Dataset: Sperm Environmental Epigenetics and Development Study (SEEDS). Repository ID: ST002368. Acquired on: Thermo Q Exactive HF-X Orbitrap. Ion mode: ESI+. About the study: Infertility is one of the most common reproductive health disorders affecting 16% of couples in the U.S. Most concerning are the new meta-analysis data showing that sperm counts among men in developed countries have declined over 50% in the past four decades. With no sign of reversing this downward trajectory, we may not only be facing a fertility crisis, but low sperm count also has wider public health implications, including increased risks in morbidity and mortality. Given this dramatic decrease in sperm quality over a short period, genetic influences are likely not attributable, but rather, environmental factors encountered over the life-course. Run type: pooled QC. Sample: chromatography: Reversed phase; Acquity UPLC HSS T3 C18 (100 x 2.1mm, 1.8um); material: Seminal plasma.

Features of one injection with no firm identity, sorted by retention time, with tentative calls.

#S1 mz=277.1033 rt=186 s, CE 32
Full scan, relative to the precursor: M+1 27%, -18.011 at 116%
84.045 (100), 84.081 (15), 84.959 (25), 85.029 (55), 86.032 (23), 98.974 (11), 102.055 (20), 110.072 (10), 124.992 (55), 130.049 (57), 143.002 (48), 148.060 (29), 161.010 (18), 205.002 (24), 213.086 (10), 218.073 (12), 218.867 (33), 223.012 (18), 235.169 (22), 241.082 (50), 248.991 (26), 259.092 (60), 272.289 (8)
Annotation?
Tentative composition C10H17N2O7+. Another ion of the same compound would help confirm this. Estimated probability 0.63.
Annotated peaks: 259.092 = C10H15N2O6+; 241.082 = C10H13N2O5+; 213.086 = C9H13N2O4+; 148.060 = C5H10NO4+; 130.049 = C5H8NO3+; 102.055 = C4H8NO2+; 85.029 = C4H5O2+; 84.081 = C5H10N+; 84.045 = C4H6NO+

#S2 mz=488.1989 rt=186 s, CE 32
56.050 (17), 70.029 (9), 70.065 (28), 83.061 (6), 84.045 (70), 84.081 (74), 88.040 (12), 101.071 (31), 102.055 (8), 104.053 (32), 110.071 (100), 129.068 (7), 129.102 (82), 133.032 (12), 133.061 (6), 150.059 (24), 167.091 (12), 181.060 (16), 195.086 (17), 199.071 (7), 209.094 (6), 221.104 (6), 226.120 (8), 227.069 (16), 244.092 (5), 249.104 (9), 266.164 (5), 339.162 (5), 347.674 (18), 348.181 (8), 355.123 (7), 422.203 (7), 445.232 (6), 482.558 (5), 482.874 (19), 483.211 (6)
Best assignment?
Low-mass fragments fit 129.102 C6H13N2O+, 110.071 C5H8N3+, 102.055 C4H8NO2+, 101.071 C4H9N2O+, 88.040 C3H6NO2+, 84.081 C5H10N+, 84.045 C4H6NO+, 83.061 C4H7N2+, 70.065 C4H8N+, 70.029 C3H4NO+, 56.050 C3H6N+. Often a marker: 110.071 (histidine immonium), 84.081 (lysine or pipecolate immonium), 84.045 (glutamate or glutamine fragment); isomers are possible. Formula: undetermined. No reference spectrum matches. The spectrum may be mixed.

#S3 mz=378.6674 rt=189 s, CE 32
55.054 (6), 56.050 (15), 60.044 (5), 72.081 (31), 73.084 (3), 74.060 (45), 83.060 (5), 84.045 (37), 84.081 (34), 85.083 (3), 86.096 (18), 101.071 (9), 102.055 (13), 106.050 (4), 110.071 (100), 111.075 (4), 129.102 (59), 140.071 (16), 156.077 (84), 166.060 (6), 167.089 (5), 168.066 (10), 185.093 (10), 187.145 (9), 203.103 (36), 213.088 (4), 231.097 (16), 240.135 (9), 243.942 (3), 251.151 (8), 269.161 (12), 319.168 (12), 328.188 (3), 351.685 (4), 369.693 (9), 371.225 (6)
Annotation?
Low-mass fragments fit 168.066 C8H10NO3+, 156.077 C6H10N3O2+, 140.071 C7H10NO2+, 129.102 C6H13N2O+, 110.071 C5H8N3+, 102.055 C4H8NO2+, 101.071 C4H9N2O+, 86.096 C5H12N+, 84.081 C5H10N+, 84.045 C4H6NO+, 83.060 C4H7N2+, 74.060 C3H8NO+, 72.081 C4H10N+, 56.050 C3H6N+, 55.054 C4H7+. Often a marker: 110.071 (histidine immonium), 86.096 (leucine or isoleucine immonium), 84.081 (lysine or pipecolate immonium); isomers are possible. Formula: undetermined. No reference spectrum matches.

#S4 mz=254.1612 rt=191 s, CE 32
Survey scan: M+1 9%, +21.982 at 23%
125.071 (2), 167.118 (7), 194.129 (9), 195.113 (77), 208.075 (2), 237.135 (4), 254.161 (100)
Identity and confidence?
[M+H]+ of C11H19N5O2; a weak lead is Verpacamide A, NC(N)=NCCCC1NC(=O)C2CCCN2C1=O or something close to it. Estimated probability 0.60.
Annotated peaks: 254.161 = C11H20N5O2+ precursor; 237.135 = C11H17N4O2+; 195.113 = C10H15N2O2+; 194.129 = C10H16N3O+; 167.118 = C9H15N2O+
Possible structures for C11H19N5O2 [M+H]+ (probability): Verpacamide A, NC(N)=NCCCC1NC(=O)C2CCCN2C1=O (0.60); other (0.40)

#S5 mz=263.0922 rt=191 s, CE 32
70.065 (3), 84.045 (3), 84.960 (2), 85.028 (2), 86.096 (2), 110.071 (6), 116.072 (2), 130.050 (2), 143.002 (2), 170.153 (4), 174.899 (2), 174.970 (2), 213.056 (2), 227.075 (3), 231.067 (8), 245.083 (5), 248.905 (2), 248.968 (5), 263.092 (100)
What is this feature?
Losses from the precursor: CH4O to 231.067. Low-mass fragments fit 130.050 C5H8NO3+, 110.071 C5H8N3+, 84.045 C4H6NO+, 70.065 C4H8N+. Often a marker: 110.071 (histidine immonium), 84.045 (glutamate or glutamine fragment), 70.065 (proline immonium); isomers are possible. Formula: undetermined. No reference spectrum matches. The spectrum may be mixed.

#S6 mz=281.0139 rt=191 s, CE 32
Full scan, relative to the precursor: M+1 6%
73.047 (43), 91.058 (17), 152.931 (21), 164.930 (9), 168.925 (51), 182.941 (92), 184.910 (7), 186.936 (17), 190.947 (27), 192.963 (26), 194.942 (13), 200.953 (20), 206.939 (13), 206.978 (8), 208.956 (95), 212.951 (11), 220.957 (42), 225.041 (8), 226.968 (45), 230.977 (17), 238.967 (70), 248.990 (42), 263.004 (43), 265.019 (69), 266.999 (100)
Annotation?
Reads as inorganic or metal-containing ion. Estimated probability 0.80.

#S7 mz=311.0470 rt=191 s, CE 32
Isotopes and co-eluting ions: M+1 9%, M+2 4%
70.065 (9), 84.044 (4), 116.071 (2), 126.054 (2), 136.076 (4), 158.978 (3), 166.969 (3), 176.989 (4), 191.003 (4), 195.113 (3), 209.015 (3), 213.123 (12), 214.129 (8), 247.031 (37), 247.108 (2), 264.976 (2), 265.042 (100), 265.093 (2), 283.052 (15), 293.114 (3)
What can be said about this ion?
Losses from the precursor: CO to 283.052, CH2O2 to 265.042, CH2O2 + H2O to 247.031. Low-mass fragments fit 70.065 C4H8N+. Formula: undetermined. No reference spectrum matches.

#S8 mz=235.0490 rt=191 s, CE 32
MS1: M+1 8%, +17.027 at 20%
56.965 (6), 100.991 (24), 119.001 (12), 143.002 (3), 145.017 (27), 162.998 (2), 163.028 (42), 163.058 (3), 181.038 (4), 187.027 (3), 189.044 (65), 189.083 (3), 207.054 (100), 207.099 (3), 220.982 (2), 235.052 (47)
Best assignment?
Reads as metal adduct ion. Estimated probability 0.90.

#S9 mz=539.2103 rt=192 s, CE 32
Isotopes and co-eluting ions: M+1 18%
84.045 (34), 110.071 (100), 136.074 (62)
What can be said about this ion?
The ion is C22H31N6O10+. This scan alone may not settle the call. Estimated probability 0.98.
Annotated peaks: 136.074 = C6H8N4+•; 110.071 = C5H8N3+; 84.045 = C4H6NO+

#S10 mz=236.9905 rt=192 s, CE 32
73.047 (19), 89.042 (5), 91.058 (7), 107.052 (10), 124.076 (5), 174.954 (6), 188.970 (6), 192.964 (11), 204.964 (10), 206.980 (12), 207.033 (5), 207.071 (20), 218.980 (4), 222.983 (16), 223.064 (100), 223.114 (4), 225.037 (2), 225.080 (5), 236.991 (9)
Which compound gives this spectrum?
Reads as siloxane background ion. Estimated probability 0.95. The spectrum may be mixed.

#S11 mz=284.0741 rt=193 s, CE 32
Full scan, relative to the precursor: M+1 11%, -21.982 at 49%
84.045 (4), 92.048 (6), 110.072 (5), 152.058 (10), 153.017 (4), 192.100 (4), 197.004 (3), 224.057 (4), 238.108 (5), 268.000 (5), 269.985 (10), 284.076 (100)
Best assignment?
The ion is C10H15NNaO7+. This scan alone may not settle the call.

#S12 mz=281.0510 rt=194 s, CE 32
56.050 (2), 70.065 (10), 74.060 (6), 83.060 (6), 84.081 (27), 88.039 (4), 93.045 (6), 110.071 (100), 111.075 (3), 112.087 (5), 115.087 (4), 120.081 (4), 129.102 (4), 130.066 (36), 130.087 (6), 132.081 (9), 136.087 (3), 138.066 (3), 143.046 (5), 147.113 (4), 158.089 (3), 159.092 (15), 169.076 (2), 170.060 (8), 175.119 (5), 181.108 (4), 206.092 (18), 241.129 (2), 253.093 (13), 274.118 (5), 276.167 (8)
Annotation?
Reads as siloxane background ion. This scan alone may not settle the call. Estimated probability 0.93. The spectrum may be mixed.

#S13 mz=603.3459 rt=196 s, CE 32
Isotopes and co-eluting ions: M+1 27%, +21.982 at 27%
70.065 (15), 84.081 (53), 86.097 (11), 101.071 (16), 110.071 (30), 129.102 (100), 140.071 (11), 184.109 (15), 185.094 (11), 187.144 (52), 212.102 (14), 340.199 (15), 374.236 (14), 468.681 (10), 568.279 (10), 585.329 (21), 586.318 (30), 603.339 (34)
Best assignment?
Losses from the precursor: NH3 to 586.318. Low-mass fragments fit 140.071 C7H10NO2+, 129.102 C6H13N2O+, 110.071 C5H8N3+, 101.071 C4H9N2O+, 86.097 C5H12N+, 84.081 C5H10N+, 70.065 C4H8N+. Often a marker: 110.071 (histidine immonium), 84.081 (lysine or pipecolate immonium); isomers are possible. Formula: undetermined. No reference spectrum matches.

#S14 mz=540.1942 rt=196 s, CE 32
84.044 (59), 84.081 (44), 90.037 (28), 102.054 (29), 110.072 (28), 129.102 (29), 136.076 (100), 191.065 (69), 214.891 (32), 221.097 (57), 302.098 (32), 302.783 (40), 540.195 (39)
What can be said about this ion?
C22H30N5O11+; most likely C22H29N5O11 as [M+H]+. No structure assigned. Likely class: Polypeptides. This scan alone may not settle the call. Estimated probability 0.91.
Annotated peaks: 540.195 = C22H30N5O11+ precursor; 302.098 = C11H16N3O7+; 221.097 = C16H13O+; 136.076 = C8H10NO+; 129.102 = C6H13N2O+; 110.072 = C5H8N3+; 102.054 = C4H8NO2+; 84.081 = C5H10N+; 84.044 = C4H6NO+

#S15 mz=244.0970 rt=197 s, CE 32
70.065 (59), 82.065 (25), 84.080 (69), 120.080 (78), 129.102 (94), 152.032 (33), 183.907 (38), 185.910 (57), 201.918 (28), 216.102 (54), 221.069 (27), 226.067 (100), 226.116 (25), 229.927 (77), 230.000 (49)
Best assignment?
Tentative composition C14H14NO3+. The call may need more than this one scan. The spectrum may be mixed.

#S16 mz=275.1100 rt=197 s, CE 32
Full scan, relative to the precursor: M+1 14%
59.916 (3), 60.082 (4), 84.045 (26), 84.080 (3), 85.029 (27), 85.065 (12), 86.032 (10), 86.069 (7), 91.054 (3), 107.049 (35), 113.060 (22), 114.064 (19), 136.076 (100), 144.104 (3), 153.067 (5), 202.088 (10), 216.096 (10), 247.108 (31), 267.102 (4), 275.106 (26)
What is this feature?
Low-mass fragments fit 136.076 C8H10NO+, 113.060 C6H9O2+, 107.049 C7H7O+, 85.065 C5H9O+, 85.029 C4H5O2+, 84.045 C4H6NO+. Often a marker: 136.076 (tyrosine immonium), 85.029 (the acylcarnitine marker), 84.045 (glutamate or glutamine fragment); isomers are possible. Formula: undetermined. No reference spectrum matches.
